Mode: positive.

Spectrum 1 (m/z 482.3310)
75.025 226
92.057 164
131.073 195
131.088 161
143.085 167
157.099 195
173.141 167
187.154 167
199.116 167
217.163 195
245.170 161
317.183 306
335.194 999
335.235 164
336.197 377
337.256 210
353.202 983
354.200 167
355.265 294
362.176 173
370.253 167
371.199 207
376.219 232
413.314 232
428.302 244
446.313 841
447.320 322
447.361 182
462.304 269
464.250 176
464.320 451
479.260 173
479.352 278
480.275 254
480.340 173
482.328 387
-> [M+H]+ of C27H47NO4S; a weak lead is CSCCNC(=O)CCC(C)C1CCC2C3C(O)CC4CC(O)CCC4(C)C3CC(O)C12C or something close to it. This scan alone may not settle the call. Confidence 0.52. Eluted at 326 s.
Chance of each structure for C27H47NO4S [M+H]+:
CSCCNC(=O)CCC(C)C1CCC2C3C(O)CC4CC(O)CCC4(C)C3CC(O)C12C: 0.37
CSCCNC(=O)CCC(C)C1CCC2C3C(O)C(O)C4CC(O)CCC4(C)C3CCC12C: 0.11
none of these: 0.52
Annotated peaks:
482.328 C27H48NO4S+ precursor
464.320 C27H46NO3S+ (loss of H2O)
446.313 C27H44NO2S+ (loss of 2 H2O)
428.302 C27H42NOS+ (loss of 3 H2O)
217.163 C12H25OS+
199.116 C11H19OS+
187.154 C11H23S+
143.085 C11H11+
75.025 C3H7S+

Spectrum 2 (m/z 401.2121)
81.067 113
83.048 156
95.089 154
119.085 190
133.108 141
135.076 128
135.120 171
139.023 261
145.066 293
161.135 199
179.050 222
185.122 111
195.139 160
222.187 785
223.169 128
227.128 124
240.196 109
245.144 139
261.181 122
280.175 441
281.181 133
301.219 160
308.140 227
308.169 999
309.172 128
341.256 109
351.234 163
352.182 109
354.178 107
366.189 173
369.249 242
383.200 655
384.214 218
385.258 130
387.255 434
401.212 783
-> Ion C19H33N2O5S+, likely [M+H]+ of C19H32N2O5S; structure open. This scan alone may not settle the call. Confidence 0.76. Eluted at 328 s.
Annotated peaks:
401.212 C19H33N2O5S+ precursor
383.200 C19H31N2O4S+ (loss of H2O)
354.178 C18H28NO4S+ (loss of CH5NO)
308.169 C17H26NO2S+ (loss of C2H7NO3)
301.219 C17H33O2S+ (loss of C2N2O3)
280.175 C16H26NOS+
261.181 C12H25N2O4+
240.196 C14H26NO2+
227.128 C12H19O4+
223.169 C14H23O2+
222.187 C14H24NO+
195.139 C12H19O2+
145.066 C10H9O+
139.023 C7H7OS+
135.076 C4H11N2O3+
119.085 C9H11+

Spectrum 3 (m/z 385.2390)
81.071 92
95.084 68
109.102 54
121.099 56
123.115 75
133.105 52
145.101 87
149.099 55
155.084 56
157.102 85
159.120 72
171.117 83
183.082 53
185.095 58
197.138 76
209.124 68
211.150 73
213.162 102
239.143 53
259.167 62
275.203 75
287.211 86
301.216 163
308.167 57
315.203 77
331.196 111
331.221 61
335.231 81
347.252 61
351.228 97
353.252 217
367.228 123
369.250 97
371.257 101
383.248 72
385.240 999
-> Ion formula probably C24H33O4+. Eluted at 328 s.

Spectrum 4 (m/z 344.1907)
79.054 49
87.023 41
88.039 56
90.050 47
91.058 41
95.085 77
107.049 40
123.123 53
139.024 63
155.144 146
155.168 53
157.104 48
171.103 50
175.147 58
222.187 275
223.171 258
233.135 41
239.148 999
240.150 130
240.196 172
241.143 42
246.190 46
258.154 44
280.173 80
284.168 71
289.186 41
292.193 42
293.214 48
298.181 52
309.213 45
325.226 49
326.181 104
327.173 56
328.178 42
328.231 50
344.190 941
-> Ion C17H30NO4S+, likely [M+H]+ of C17H29NO4S; structure open. Confidence 0.76. Eluted at 329 s.
Annotated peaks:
344.190 C17H30NO4S+ precursor
326.181 C17H28NO3S+ (loss of H2O)
289.186 C15H29O3S+ (loss of C2HNO)
284.168 C15H26NO2S+ (loss of C2H4O2)
280.173 C16H26NOS+ (loss of CH2O2 + H2O)
258.154 C13H24NO2S+ (loss of C4H6O2)
246.190 C13H28NOS+ (loss of C4H2O3)
241.143 C13H21O4+
240.196 C14H26NO2+
239.148 C14H23OS+
223.171 C14H23O2+
222.187 C14H24NO+
175.147 C13H19+
171.103 C9H15O3+
157.104 C9H17S+
155.144 C10H19O+
95.085 C7H11+
91.058 C4H11S+
88.039 C3H6NO2+
79.054 C6H7+

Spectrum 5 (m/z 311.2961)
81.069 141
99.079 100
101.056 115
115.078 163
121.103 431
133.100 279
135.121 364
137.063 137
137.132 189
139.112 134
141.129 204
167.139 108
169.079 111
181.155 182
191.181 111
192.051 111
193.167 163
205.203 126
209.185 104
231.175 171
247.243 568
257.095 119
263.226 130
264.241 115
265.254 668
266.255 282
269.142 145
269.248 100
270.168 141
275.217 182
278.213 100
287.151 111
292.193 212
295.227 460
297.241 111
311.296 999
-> A weak lead: FA 18:1 ethyl ester, C20H38O2, [M+H]+. Much of the strong signal is not assigned to this ion. Eluted at 329 s.

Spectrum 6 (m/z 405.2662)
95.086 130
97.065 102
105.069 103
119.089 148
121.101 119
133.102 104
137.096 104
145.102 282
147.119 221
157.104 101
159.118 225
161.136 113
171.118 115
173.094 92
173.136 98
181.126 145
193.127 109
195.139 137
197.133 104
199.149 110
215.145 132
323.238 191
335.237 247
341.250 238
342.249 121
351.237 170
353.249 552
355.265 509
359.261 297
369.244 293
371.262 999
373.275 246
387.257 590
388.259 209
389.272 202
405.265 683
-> The ion is C24H37O5+. Eluted at 330 s.

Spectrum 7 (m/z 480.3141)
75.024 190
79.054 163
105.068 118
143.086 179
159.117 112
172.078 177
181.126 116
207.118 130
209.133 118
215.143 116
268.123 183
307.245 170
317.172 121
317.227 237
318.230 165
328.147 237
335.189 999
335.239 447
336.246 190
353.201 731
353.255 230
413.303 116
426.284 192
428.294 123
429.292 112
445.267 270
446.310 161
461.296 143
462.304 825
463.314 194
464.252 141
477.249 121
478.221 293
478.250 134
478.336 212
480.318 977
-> Ion formula probably C27H46NO4S+. This scan alone may not settle the call. Confidence 0.81. Eluted at 330 s.
Chance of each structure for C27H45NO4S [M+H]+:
CSCCNC(=O)CCC(C)C1CCC2C3C(=O)CC4CC(O)CCC4(C)C3CC(O)C12C: 0.10
none of these: 0.90
Annotated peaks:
480.318 C27H46NO4S+ precursor
462.304 C27H44NO3S+ (loss of H2O)
426.284 C27H40NOS+ (loss of 3 H2O)
353.255 C21H37O2S+
335.239 C24H31O+
317.227 C24H29+
307.245 C20H35S+
215.143 C15H19O+
209.133 C16H17+
207.118 C16H15+
159.117 C12H15+
143.086 C11H11+
79.054 C6H7+

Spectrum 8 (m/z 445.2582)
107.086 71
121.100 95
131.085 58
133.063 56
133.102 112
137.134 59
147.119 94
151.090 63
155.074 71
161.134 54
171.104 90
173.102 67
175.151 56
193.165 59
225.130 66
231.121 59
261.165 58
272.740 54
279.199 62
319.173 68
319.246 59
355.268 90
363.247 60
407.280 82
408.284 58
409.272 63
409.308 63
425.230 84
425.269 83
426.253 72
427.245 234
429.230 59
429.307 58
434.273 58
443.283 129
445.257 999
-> Ion formula probably C24H38NaO6+. This scan alone may not settle the call. Eluted at 330 s.

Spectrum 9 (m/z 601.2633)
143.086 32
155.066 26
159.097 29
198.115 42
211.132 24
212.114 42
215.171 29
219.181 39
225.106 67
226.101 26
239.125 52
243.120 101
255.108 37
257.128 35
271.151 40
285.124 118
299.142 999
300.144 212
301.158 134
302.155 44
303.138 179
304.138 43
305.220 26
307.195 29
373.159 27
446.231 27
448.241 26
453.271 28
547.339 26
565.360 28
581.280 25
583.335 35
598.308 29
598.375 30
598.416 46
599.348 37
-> Ion C33H37N4O7+, likely [M+H]+ of C33H36N4O7; structure open. Class: Tetrapyrroles and derivatives. Confidence 0.90. Eluted at 333 s.
Annotated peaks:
302.155 C21H20NO+
285.124 C16H17N2O3+
239.125 C8H19N2O6+
212.114 C7H18NO6+

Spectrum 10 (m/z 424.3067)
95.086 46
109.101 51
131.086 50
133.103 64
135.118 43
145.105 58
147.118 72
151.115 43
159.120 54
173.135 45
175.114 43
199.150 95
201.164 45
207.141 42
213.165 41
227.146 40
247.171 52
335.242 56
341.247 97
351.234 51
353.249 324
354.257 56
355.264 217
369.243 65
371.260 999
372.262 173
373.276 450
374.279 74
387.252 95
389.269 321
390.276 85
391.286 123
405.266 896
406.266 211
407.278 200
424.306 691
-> The ion is C24H42NO5+. Eluted at 335 s.

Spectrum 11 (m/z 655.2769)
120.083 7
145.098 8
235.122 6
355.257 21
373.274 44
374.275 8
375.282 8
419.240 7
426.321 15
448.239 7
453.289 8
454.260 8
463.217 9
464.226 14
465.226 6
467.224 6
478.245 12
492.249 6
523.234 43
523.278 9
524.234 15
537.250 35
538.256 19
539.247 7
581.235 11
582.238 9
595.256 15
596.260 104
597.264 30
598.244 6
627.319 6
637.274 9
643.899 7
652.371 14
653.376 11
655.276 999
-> Ion formula probably C33H44NaO12+. This scan alone may not settle the call. Confidence 0.79. Eluted at 337 s.
Chance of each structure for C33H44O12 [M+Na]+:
16alpha-acetoxyasclepin, CC(=O)OC1CC2(O)C3CCC4CC5OC6OC(C)CC(OC(C)=O)C6(O)OC5CC4(C=O)C3CCC2(C)C1C1=CC(=O)OC1: 0.11
none of these: 0.89
Annotated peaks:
655.276 C33H44NaO12+ precursor
581.235 C30H38NaO10+ (loss of C3H6O2)
523.234 C28H36NaO8+
453.289 C25H41O7+

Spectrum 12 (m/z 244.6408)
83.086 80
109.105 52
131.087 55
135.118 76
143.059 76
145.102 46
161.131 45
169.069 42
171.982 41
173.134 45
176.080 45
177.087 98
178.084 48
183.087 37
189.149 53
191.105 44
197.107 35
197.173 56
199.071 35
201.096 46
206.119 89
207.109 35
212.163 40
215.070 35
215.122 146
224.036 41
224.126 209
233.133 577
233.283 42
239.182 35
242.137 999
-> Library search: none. No formula scored well. Eluted at 344 s.

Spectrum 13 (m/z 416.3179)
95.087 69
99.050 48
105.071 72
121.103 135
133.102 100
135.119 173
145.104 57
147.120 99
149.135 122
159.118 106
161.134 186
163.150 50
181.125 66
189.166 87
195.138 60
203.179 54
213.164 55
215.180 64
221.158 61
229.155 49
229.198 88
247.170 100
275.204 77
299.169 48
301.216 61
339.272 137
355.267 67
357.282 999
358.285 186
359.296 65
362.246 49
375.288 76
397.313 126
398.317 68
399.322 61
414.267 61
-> The ion is C26H42NO3+. Class: Steroids and steroid derivatives. This scan alone may not settle the call. Confidence 0.94. Eluted at 350 s.
Annotated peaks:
375.288 C24H39O3+ (loss of C2H3N)
359.296 C24H39O2+ (loss of C2H3NO)
357.282 C24H37O2+ (loss of C2H5NO)
355.267 C24H35O2+ (loss of C2H7NO)
339.272 C24H35O+ (loss of C2H7NO2)
301.216 C20H29O2+
247.170 C16H23O2+
229.198 C17H25+
215.180 C16H23+
213.164 C16H21+
203.179 C15H23+
195.138 C12H19O2+
189.166 C14H21+
181.125 C11H17O2+
163.150 C12H19+
161.134 C12H17+
159.118 C12H15+
133.102 C10H13+
121.103 C9H13+
105.071 C8H9+
95.087 C7H11+

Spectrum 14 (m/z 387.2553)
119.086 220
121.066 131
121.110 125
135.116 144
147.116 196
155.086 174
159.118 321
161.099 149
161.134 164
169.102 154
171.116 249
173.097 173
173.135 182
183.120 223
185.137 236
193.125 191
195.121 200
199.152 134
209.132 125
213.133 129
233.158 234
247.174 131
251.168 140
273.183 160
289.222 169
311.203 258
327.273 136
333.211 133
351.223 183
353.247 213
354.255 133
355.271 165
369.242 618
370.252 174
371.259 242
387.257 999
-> Ion formula probably C24H35O4+. Eluted at 355 s.

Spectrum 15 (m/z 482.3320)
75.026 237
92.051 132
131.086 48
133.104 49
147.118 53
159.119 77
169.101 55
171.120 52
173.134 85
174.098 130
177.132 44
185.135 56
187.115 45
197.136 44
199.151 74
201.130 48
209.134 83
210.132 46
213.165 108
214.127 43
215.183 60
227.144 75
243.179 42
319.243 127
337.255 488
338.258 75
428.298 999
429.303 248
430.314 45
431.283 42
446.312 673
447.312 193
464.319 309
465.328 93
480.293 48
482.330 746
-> [M+H]+ of C27H47NO4S; a weak lead is CSCCNC(=O)CCC(C)C1CCC2C3C(O)CC4CC(O)CCC4(C)C3CC(O)C12C or something close to it. Class: Steroids and steroid derivatives. Confidence 0.52. Eluted at 356 s.
Chance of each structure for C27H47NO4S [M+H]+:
CSCCNC(=O)CCC(C)C1CCC2C3C(O)CC4CC(O)CCC4(C)C3CC(O)C12C: 0.41
CSCCNC(=O)CCC(C)C1CCC2C3C(O)C(O)C4CC(O)CCC4(C)C3CCC12C: 0.12
none of these: 0.47
Annotated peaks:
482.330 C27H48NO4S+ precursor
464.319 C27H46NO3S+ (loss of H2O)
446.312 C27H44NO2S+ (loss of 2 H2O)
428.298 C27H42NOS+ (loss of 3 H2O)
319.243 C24H31+
243.179 C14H27OS+
227.144 C16H19O+
215.183 C13H27S+
214.127 C11H20NOS+
213.165 C16H21+
210.132 C12H20NS+
209.134 C16H17+
199.151 C12H23S+
197.136 C12H21S+
187.115 C10H19OS+
185.135 C14H17+
177.132 C9H21OS+
173.134 C13H17+
171.120 C10H19S+
169.101 C13H13+
147.118 C11H15+
133.104 C7H17S+
131.086 C10H11+
92.051 C6H6N+
75.026 C3H7S+

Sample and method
Sample origin: Mus musculus
Acquired on: maXis
Health: NASH, HCC, CD8KO
Method: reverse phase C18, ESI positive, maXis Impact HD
Genotype: Cd8a knockout
Treatment: high-fat diet
Strain: C57Bl/6
Antibiotics: none
Material: feces
Time: 11 months
Extract: ethanol-water (9:1)
Dataset: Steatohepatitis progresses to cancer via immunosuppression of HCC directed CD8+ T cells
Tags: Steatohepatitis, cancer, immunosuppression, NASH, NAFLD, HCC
